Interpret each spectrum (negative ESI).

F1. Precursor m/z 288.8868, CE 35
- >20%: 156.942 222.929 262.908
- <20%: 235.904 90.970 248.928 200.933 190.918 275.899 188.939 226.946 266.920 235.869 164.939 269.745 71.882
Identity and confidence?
Reads as inorganic or metal-containing ion. tR 18.2 min.

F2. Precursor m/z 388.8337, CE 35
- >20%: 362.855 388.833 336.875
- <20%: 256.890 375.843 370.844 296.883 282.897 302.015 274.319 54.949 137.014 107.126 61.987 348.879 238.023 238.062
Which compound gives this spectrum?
Reads as inorganic or metal-containing ion. tR 18.2 min.

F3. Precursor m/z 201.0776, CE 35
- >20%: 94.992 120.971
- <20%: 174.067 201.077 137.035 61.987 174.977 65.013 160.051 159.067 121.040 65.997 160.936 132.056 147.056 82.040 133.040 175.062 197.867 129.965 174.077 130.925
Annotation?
Neutral losses: HCN to 174.067. Small ions: 159.067 C7H11O4-. Formula: undetermined. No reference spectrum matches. tR 18.2 min.

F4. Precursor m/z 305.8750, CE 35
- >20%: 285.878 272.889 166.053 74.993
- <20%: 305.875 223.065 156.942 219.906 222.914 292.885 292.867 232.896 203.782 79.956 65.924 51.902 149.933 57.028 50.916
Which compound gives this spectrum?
Reads as inorganic or metal-containing ion. tR 18.3 min.

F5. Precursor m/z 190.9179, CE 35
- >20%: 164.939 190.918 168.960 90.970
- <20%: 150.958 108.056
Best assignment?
Reads as inorganic or metal-containing ion. tR 18.4 min.

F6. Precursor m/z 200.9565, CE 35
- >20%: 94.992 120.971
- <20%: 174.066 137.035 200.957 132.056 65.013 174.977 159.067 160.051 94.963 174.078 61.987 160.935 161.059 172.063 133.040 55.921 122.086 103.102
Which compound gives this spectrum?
Reads as inorganic or metal-containing ion. tR 18.4 min.

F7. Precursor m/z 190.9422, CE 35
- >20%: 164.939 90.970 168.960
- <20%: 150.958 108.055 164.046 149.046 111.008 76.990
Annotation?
Reads as inorganic or metal-containing ion. The spectrum may be mixed. tR 18.4 min.

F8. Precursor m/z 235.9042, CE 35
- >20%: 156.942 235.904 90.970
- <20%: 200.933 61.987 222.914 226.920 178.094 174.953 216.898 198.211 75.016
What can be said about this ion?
Reads as inorganic or metal-containing ion. tR 18.4 min.

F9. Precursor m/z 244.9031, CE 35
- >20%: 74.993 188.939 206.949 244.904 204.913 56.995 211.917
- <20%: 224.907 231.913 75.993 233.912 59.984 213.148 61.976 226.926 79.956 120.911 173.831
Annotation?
Reads as inorganic or metal-containing ion. tR 18.5 min.

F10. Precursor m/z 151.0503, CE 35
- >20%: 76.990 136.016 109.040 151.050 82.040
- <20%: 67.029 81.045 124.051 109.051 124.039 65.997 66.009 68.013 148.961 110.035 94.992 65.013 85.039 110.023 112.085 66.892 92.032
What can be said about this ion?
Neutral losses: HCN to 124.039, C2H2O to 109.040. Small ions: 109.051 C3H9O4-. Formula: undetermined. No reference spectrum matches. tR 18.6 min.

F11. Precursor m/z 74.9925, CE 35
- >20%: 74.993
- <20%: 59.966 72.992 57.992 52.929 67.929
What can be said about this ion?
Reads as inorganic or metal-containing ion. tR 19.0 min.

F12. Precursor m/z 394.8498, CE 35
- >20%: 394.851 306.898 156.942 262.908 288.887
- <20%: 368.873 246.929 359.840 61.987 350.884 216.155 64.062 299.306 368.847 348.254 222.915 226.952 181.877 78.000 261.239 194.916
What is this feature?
Reads as inorganic or metal-containing ion. tR 19.0 min.

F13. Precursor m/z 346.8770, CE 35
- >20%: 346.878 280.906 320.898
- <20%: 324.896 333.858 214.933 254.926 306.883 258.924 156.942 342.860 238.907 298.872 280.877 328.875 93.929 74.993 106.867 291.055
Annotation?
Reads as inorganic or metal-containing ion. tR 19.0 min.

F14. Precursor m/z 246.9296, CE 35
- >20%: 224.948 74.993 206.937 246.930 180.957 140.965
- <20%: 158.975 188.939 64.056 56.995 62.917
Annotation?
Reads as inorganic or metal-containing ion. tR 19.1 min.

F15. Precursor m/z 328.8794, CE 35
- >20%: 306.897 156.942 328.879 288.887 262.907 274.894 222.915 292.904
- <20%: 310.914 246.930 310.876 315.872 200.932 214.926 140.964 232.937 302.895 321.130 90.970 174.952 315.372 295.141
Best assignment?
Reads as inorganic or metal-containing ion. tR 19.2 min.

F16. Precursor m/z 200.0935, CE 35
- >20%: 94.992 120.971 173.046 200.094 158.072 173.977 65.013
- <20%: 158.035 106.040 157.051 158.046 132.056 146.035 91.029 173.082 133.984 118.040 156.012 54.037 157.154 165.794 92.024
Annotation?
Neutral losses: HCN to 173.082, C3H6 to 158.046. Small ions: 157.051 C7H9O4-. Formula: undetermined. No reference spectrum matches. tR 19.4 min.

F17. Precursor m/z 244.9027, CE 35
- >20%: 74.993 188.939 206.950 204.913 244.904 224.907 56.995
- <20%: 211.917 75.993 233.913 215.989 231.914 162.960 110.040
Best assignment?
Reads as inorganic or metal-containing ion. tR 19.6 min.

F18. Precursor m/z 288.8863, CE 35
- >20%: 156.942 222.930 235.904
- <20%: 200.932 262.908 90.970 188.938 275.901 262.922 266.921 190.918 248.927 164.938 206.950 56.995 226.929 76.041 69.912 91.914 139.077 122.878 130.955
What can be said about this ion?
Reads as inorganic or metal-containing ion. tR 19.6 min.

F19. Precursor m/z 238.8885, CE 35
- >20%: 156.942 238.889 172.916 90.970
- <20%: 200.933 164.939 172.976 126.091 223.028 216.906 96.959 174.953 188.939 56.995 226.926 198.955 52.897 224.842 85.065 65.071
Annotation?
Reads as inorganic or metal-containing ion. tR 19.6 min.

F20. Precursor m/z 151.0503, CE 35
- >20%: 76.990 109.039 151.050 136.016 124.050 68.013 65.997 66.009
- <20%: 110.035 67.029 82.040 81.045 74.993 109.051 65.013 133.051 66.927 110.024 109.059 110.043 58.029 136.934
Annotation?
Neutral losses: C2H2O to 109.039. Small ions: 109.051 C3H9O4-. Formula: undetermined. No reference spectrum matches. The spectrum may be mixed. tR 19.7 min.

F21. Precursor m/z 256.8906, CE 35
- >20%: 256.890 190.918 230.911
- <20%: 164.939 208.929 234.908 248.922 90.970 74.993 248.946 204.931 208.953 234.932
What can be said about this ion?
Reads as inorganic or metal-containing ion. tR 20.0 min.

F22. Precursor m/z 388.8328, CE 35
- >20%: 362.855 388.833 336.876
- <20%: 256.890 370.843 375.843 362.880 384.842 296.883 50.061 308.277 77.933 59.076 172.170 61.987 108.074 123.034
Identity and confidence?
Reads as inorganic or metal-containing ion. tR 20.2 min.

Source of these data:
Acquired on: Q Exactive
Study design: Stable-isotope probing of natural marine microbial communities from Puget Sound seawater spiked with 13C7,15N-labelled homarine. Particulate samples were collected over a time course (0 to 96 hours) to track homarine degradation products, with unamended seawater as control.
Latitude and longitude as deposited: 48.15 N, 123.01 W
Dose: 90 nM
Method: HILIC negative mode DDA
Setting: Puget Sound seawater, 8 m depth, summer
Treatment: 13C7,15N-labelled homarine
Time: 24 hours
Material: marine particulate matter on filter
Dataset: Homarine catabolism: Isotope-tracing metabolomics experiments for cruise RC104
